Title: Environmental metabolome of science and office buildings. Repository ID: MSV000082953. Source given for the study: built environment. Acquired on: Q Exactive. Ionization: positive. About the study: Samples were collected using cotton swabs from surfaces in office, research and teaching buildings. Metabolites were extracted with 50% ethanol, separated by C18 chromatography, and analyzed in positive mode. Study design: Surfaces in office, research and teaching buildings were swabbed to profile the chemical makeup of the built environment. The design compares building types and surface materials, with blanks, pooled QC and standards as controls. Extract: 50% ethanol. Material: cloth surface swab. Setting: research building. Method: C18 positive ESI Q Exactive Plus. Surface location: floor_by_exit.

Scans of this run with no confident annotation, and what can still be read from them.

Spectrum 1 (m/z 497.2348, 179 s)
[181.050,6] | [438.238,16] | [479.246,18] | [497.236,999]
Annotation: The ion is C20H42KO11+. This ion alone may not settle the call.

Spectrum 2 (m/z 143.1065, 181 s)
[55.018,62] [C3H3O+ (loss of C5H12O)] | [55.055,486] [C4H7+ (loss of C4H8O2)] | [57.070,51] [C4H9+ (loss of C4H6O2)] | [67.054,58] [C5H7+ (loss of C3H8O2)] | [69.034,128] [C4H5O+ (loss of C4H10O)]
[69.070,102] [C5H9+ (loss of C3H6O2)] | [71.049,418] [C4H7O+ (loss of C4H8O)] | [73.065,59] [C4H9O+ (loss of C4H6O)] | [79.054,66] [C6H7+ (loss of C2H8O2)] | [81.070,109] [C6H9+ (loss of C2H6O2)]
[83.049,268] [C5H7O+ (loss of C3H8O)] | [83.085,347] [C6H11+ (loss of C2H4O2)] | [84.044,66] | [85.028,82] [C4H5O2+ (loss of C4H10)] | [85.065,222] [C5H9O+ (loss of C3H6O)]
[97.008,119] | [97.028,94] | [97.065,138] [C6H9O+ (loss of C2H6O)] | [97.101,636] [C7H13+ (loss of CH2O2)] | [98.060,168]
[98.104,49] | [107.085,310] [C8H11+ (loss of 2 H2O)] | [120.023,999] | [125.023,377] | [125.059,61]
[125.096,385] [C8H13O+ (loss of H2O)] | [126.099,51] | [143.107,141] [precursor]
Annotation: C8H15O2+; most likely C8H14O2 as [M+H]+. No structure assigned. Confidence 0.76.

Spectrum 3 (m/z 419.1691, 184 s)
[85.028,52] [C4H5O2+] | [97.065,57] [C6H9O+] | [99.044,51] [C5H7O2+] | [107.049,68] [C7H7O+] | [159.080,51] [C11H11O+]
[167.070,622] [C9H11O3+] | [168.073,146] | [173.060,104] [C11H9O2+] | [181.049,131] [C9H9O4+] | [181.085,47] [C10H13O3+]
[182.052,51] | [187.076,58] [C12H11O2+] | [192.039,274] | [205.086,133] [C12H13O3+] | [217.086,156] [C13H13O3+]
[219.102,72] [C13H15O3+] | [231.101,47] [C14H15O3+] | [247.097,123] [C14H15O4+] | [315.086,444] [C17H15O6+] | [316.090,57]
[323.128,51] [C20H19O4+ (loss of C2H8O4)] | [330.109,999] [C18H18O6+•] | [331.114,145] | [343.117,91] [C19H19O6+ (loss of C3H8O2)] | [351.121,92]
[369.133,58] [C21H21O6+ (loss of CH6O2)] | [383.148,149] [C22H23O6+ (loss of 2 H2O)] | [401.160,134] [C22H25O7+ (loss of H2O)]
Annotation: Likely syringaresinol, COc1cc(C2OCC3C(c4cc(OC)c(O)c(OC)c4)OCC23)cc(OC)c1O or a close isomer (C22H26O8, [M+H]+). Confidence 0.77.
Ranked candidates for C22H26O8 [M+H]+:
- syringaresinol, COc1cc(C2OCC3C(c4cc(OC)c(O)c(OC)c4)OCC23)cc(OC)c1O, p=42%
- other, p=58%

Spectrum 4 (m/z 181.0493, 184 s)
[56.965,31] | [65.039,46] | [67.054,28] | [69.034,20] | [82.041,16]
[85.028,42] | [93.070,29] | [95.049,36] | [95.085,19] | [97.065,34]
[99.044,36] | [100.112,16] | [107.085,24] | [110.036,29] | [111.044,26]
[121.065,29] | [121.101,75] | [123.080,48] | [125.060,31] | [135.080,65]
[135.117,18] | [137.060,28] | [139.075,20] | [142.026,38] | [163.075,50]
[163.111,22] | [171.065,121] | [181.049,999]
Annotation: [M+H-H2O]+ of C9H10O5; best candidate, uncertain: Syringic acid, COc1cc(C(=O)O)cc(OC)c1O.

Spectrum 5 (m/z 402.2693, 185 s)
[59.049,741] [C3H7O+] | [70.056,24] | [70.065,88] | [73.065,23] | [87.044,47] [C4H7O2+]
[89.060,828] [C4H9O2+] | [90.063,22] | [95.049,23] | [103.075,999] [C5H11O2+] | [104.079,27]
[107.070,24] | [109.065,22] | [113.071,78] | [123.043,25] | [123.080,23]
[133.086,578] [C6H13O3+] | [147.101,374] [C7H15O3+] | [167.070,63] [C9H11O3+] | [177.112,185] [C8H17O4+] | [191.128,27]
[221.139,28] | [316.091,27] | [330.109,35] | [331.113,70] | [341.218,27]
[384.153,51] | [385.243,309] [C17H37O9+ (loss of NH3)] | [386.245,32]
Annotation: [M+NH4]+ of C17H36O9; best candidate, uncertain: COCCOCCOCCOCCOCCOCCOCCOCCO. Likely class: Organooxygen compounds. Confidence 0.69.
Ranked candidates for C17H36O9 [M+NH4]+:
- COCCOCCOCCOCCOCCOCCOCCOCCO, p=69%
- other, p=31%

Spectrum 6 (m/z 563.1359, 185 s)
[85.028,26] [C4H5O2+] | [87.044,46] [C4H7O2+] | [89.060,57] [C4H9O2+] | [97.029,10] | [103.039,22] [C4H7O3+]
[114.060,5] | [127.039,5] | [131.071,5] | [133.086,44] [C6H13O3+] | [137.059,7]
[167.069,18] [C9H11O3+] | [177.111,13] [C8H17O4+] | [181.049,23] [C9H9O4+] | [203.031,6] | [203.051,5]
[220.033,18] | [221.042,72] [C9H10NaO5+] | [361.022,5] | [365.084,267] [C15H18NaO9+] | [366.088,20]
[371.115,6] | [521.124,5] | [563.134,999] [precursor]
Annotation: [M+Na]+ of C24H28O14; a weak lead is COc1cc(C(=O)OCC2OC(Oc3c(OC)cc(C(=O)O)cc3OC)C(O)C(O)C2O)cc(OC)c1O or something close to it. Likely class: Tannins. Confidence 0.52.
Ranked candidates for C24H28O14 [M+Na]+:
- COc1cc(C(=O)OCC2OC(Oc3c(OC)cc(C(=O)O)cc3OC)C(O)C(O)C2O)cc(OC)c1O, p=40%
- COc1cc(C(=O)OCC2OC(OC(=O)c3cc(OC)c(O)c(OC)c3)C(O)C(O)C2O)cc(OC)c1O, p=16%
- other, p=44%

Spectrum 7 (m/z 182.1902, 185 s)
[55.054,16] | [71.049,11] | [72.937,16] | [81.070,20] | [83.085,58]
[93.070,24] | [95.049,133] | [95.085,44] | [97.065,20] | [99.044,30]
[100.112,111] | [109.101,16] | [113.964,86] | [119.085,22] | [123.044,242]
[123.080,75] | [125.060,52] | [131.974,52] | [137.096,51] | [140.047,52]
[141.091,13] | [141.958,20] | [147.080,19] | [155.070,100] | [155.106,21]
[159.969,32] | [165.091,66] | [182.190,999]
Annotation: Tentative composition C12H24N+.

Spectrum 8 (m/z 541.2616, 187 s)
[85.028,7] [C4H5O2+] | [137.060,13] [C8H9O2+] | [140.068,6] | [151.039,8] [C8H7O3+] | [167.070,7] [C9H11O3+]
[181.049,113] [C9H9O4+] | [182.052,6] | [189.091,9] [C12H13O2+] | [197.080,6] [C10H13O4+] | [219.101,77] [C13H15O3+]
[220.104,27] | [482.265,24] | [483.269,8] | [523.272,10] | [541.262,999] [precursor]
Annotation: Likely undecaethylene glycol, OCCOCCOCCOCCOCCOCCOCCOCCOCCOCCOCCO (C22H46O12, [M+K]+). Likely class: Organooxygen compounds. This ion alone may not settle the call. Confidence 0.85.

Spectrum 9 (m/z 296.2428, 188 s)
[57.034,66] [C3H5O+] | [59.049,999] [C3H7O+] | [81.070,25] | [99.080,50] [C6H11O+] | [107.049,28]
[109.065,23] | [117.091,460] [C6H13O2+] | [123.080,25] | [131.049,23] | [133.065,43]
[135.101,39] | [175.133,109] | [193.143,23] | [199.075,30] | [209.117,31]
[210.120,24] | [211.075,118] | [223.076,58] | [223.111,34] | [225.091,29]
[237.091,189] | [238.095,23] | [251.107,29] | [251.143,25] | [251.185,477] [C12H27O5+ (loss of C2H7N)]
[252.188,39] | [261.127,87] | [279.137,240]
Annotation: Tentative composition C14H34NO5+. This scan alone may not settle the call. Confidence 0.70.
Ranked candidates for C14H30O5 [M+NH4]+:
- CCOCC(C)OCC(C)OCC(C)OCC(C)O, p=17%
- 2-[2-[2-(2-ethoxypropoxy)propoxy]propoxy]propan-1-ol, CCOC(C)COC(C)COC(C)COC(C)CO, p=5%
- other, p=78%

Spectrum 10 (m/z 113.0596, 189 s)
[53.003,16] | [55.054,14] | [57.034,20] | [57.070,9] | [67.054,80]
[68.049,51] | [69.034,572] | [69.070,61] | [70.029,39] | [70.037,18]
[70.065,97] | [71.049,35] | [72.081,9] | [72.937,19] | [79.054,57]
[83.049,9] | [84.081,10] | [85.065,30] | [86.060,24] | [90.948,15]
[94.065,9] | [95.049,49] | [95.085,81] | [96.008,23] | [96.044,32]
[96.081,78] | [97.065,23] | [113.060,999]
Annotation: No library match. Formula: undetermined. Losses from the precursor: CO2 to 69.070, CH2O2 to 67.054. Small ions: 95.049 C6H7O+, 85.065 C5H9O+, 79.054 C6H7+, 71.049 C4H7O+, 70.029 C3H4NO+, 69.070 C5H9+, 69.034 C4H5O+, 68.049 C4H6N+, 67.054 C5H7+.

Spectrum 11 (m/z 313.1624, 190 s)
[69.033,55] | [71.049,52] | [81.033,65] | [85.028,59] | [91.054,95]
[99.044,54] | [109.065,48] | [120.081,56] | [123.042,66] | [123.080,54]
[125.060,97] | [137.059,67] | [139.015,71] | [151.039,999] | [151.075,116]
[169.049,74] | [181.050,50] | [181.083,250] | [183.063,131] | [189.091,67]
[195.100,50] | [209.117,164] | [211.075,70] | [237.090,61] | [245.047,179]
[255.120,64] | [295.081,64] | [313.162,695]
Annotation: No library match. Formula: undetermined. Small ions: 169.049 C8H9O4+, 123.080 C8H11O+, 120.081 C8H10N+, 99.044 C5H7O2+, 91.054 C7H7+, 85.028 C4H5O2+, 81.033 C5H5O+, 71.049 C4H7O+, 69.033 C4H5O+.

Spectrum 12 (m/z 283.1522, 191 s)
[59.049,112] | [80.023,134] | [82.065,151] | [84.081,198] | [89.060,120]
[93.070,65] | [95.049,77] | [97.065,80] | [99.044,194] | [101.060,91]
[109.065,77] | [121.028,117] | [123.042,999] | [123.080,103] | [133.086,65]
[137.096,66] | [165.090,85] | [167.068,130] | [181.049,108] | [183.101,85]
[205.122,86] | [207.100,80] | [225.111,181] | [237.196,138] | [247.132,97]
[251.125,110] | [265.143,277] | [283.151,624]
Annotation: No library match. Formula: undetermined. Losses from the precursor: H2O to 265.143, CH4O to 251.125. Small ions: 137.096 C9H13O+, 133.086 C6H13O3+, 123.080 C8H11O+, 109.065 C7H9O+, 101.060 C5H9O2+, 99.044 C5H7O2+, 97.065 C6H9O+, 95.049 C6H7O+, 93.070 C7H9+, 89.060 C4H9O2+, 84.081 C5H10N+, 82.065 C5H8N+, 59.049 C3H7O+.

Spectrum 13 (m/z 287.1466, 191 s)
[69.033,7] | [81.070,7] | [95.049,5] | [95.085,6] | [97.065,6]
[99.044,8] [C5H7O2+] | [101.060,9] [C5H9O2+] | [109.064,6] | [111.080,6] | [113.060,116] [C6H9O2+]
[121.101,6] | [123.080,7] | [135.081,6] | [137.059,6] | [149.096,6]
[151.039,6] | [163.075,8] | [165.091,11] [C10H13O2+] | [167.106,14] [C10H15O2+] | [171.063,6]
[197.115,6] | [215.125,202] [C9H20NaO4+ (loss of C3H4O2)] | [216.128,9] | [227.106,11] | [251.126,7]
[255.101,9] | [269.136,10] [C12H22NaO5+ (loss of H2O)] | [287.146,999] [precursor]
Annotation: Tentative composition C12H24NaO6+. This ion alone may not settle the call. Confidence 0.70.

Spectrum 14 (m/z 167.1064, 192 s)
[79.054,236] [C6H7+ (loss of C4H8O2)] | [81.070,220] [C6H9+ (loss of C4H6O2)] | [84.960,999] | [85.065,178] [C5H9O+ (loss of C5H6O)] | [91.054,97] [C7H7+ (loss of C3H8O2)]
[93.070,268] [C7H9+ (loss of C3H6O2)] | [95.049,177] [C6H7O+ (loss of C4H8O)] | [95.085,161] [C7H11+ (loss of C3H4O2)] | [97.065,121] [C6H9O+ (loss of C4H6O)] | [102.970,272]
[105.033,103] [C7H5O+ (loss of C3H10O)] | [107.049,205] [C7H7O+ (loss of C3H8O)] | [107.085,873] [C8H11+ (loss of C2H4O2)] | [109.065,659] [C7H9O+ (loss of C3H6O)] | [120.981,179]
[121.065,189] [C8H9O+ (loss of C2H6O)] | [121.101,551] [C9H13+ (loss of CH2O2)] | [123.044,122] [C7H7O2+ (loss of C3H8)] | [123.080,166] [C8H11O+ (loss of C2H4O)] | [125.060,177] [C7H9O2+ (loss of C3H6)]
[125.096,258] [C8H13O+ (loss of C2H2O)] | [127.039,109] | [131.085,229] [C10H11+ (loss of 2 H2O)] | [139.112,122] [C9H15O+ (loss of CO)] | [143.997,127]
[149.060,227] | [149.096,557] [C10H13O+ (loss of H2O)] | [167.106,710] [precursor]
Annotation: The ion is C10H15O2+. Confidence 1.00.

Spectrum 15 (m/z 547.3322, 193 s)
[73.065,17] | [87.044,112] [C4H7O2+] | [89.060,999] [C4H9O2+] | [90.063,24] | [107.070,26]
[130.086,16] | [131.070,33] | [133.086,571] [C6H13O3+] | [134.089,17] | [175.096,17]
[177.112,155] [C8H17O4+] | [221.138,20]
Annotation: Likely dodecaethylene glycol, OCCOCCOCCOCCOCCOCCOCCOCCOCCOCCOCCOCCO (C24H50O13, [M+H]+). Likely class: Organooxygen compounds. Confidence 0.84.
Ranked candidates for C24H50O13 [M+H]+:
- dodecaethylene glycol, OCCOCCOCCOCCOCCOCCOCCOCCOCCOCCOCCOCCO, p=84%
- other, p=16%

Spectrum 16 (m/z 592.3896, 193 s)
[73.065,17] | [87.044,107] [C4H7O2+] | [89.060,999] [C4H9O2+] | [90.063,22] | [103.039,48] [C4H7O3+]
[107.070,32] | [117.091,16] | [130.086,20] | [131.070,53] [C6H11O3+] | [133.086,749] [C6H13O3+]
[134.089,27] | [175.096,29] | [177.112,288] [C8H17O4+] | [178.115,12] | [181.049,38]
[221.138,56] [C10H21O5+] | [239.148,14] | [283.174,28] | [309.191,11] | [327.201,22]
[371.229,11] | [459.280,12] | [492.352,103] [C25H50NO8+] | [493.354,16] | [503.305,19]
[547.332,163] [C24H51O13+ (loss of C2H7N)] | [548.337,25] | [592.387,232] [precursor]
Annotation: C26H58NO13+; most likely C26H54O13 as [M+NH4]+. No structure assigned. Confidence 0.77.
Ranked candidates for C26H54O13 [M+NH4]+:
- CCOCCOCCOCCOCCOCCOCCOCCOCCOCCOCCOCCOCCO, p=43%
- OCCOCCOCCOCCOCCOCCCCOCCOCCOCCOCCOCCOCCO, p=5%
- other, p=52%

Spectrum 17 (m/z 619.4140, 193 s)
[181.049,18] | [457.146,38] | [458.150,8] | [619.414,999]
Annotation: The ion is C30H56N6NaO6+. This ion alone may not settle the call.

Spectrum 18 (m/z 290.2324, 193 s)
[71.049,120] [C4H7O+] | [93.070,144] [C7H9+] | [95.085,109] [C7H11+] | [97.065,128] [C6H9O+] | [99.044,162] [C5H7O2+]
[109.065,170] [C7H9O+] | [109.101,392] [C8H13+] | [121.065,245] [C8H9O+] | [123.080,162] [C8H11O+] | [127.075,115] [C7H11O2+]
[127.112,543] [C8H15O+] | [133.101,203] [C10H13+] | [147.117,151] [C11H15+] | [151.112,238] [C10H15O+] | [169.122,107]
[175.111,139] | [181.049,509] | [191.143,126] [C13H19O+ (loss of C2H13NO3)] | [193.122,146] | [199.112,118]
[209.153,455] [C13H21O2+ (loss of C2H11NO2)] | [211.133,130] | [217.122,310] | [218.126,126] | [227.164,999] [C13H23O3+ (loss of C2H9NO)]
[235.132,224] | [253.143,131] | [290.232,110] [precursor]
Annotation: C15H32NO4+; most likely C15H28O4 as [M+NH4]+. No structure assigned. Confidence 0.77.

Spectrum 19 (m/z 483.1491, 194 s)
[81.033,12] | [85.028,18] | [104.107,21] | [109.028,11] | [123.044,11]
[137.060,40] | [140.047,34] | [151.039,88] [C8H7O3+] | [153.127,30] | [155.070,24]
[167.070,10] | [169.049,14] | [177.054,16] | [181.049,999] [C9H9O4+] | [182.053,54]
[184.073,35] | [199.060,30] | [203.070,29] | [207.065,31] | [231.065,111] [C13H11O4+]
[241.069,10] | [249.075,11] | [283.081,21] | [325.091,33] | [443.167,19]
[465.256,12]
Annotation: [M+H]+ of C22H26O12; a weak lead is COc1cc(OC2OC(COC(=O)c3cc(OC)c(O)c(OC)c3)C(O)C(O)C2O)ccc1O or something close to it. Likely class: Tannins. Confidence 0.51.
Ranked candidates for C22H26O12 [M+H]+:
- COc1cc(OC2OC(COC(=O)c3cc(OC)c(O)c(OC)c3)C(O)C(O)C2O)ccc1O, p=16%
- 4-Hydroxy-2-methoxyphenol 1-O-(6-O-syringoyl)glucoside, COc1cc(O)ccc1OC1OC(COC(=O)c2cc(OC)c(O)c(OC)c2)C(O)C(O)C1O, p=4%
- other, p=80%
